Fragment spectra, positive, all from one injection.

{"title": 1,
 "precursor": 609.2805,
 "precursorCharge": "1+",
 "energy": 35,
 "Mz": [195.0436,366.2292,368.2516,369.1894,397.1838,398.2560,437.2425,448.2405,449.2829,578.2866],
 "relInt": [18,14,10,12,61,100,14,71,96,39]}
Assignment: Best ion formula, uncertain: C33H41N2O9+. This scan alone may not settle the call. RT 4.5 min.

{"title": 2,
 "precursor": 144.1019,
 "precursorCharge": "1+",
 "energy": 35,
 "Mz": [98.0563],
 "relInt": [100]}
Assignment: Ion formula C7H14NO2+; adduct and structure open. This scan alone may not settle the call. Much of the strong signal is not assigned to this ion. RT 8.9 min.

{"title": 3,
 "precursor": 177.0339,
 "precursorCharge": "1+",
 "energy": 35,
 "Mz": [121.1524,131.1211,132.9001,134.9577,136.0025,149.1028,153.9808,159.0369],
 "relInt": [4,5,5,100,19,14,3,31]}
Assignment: Reads as inorganic or metal-containing ion. This scan alone may not settle the call. RT 10.4 min.

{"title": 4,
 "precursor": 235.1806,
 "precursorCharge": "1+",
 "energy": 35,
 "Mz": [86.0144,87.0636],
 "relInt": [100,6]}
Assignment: Best ion formula, uncertain: C14H23N2O+. RT 14.5 min.

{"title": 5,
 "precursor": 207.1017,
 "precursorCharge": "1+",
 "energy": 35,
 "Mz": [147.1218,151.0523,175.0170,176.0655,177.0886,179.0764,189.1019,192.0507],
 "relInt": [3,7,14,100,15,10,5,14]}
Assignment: Best ion formula, uncertain: C12H15O3+. This spectrum alone may not be enough to confirm it. Much of the strong signal is not assigned to this ion. RT 22.6 min.

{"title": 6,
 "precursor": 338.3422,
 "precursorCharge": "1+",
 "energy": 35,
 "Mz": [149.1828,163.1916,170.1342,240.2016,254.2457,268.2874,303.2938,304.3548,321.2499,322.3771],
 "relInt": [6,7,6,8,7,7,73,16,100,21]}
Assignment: Best ion formula, uncertain: C22H44NO+. This scan alone may not settle the call. Much of the strong signal is not assigned to this ion. RT 53.7 min.

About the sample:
Listed for the study as a whole: Jatropha curcas, blank sample
MS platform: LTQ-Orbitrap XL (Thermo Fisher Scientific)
Sample: isolate: KDRI2022_SE15_JC0004; tissue: fruit; dev stage: stage 4; organism: Jatropha curcas
Project: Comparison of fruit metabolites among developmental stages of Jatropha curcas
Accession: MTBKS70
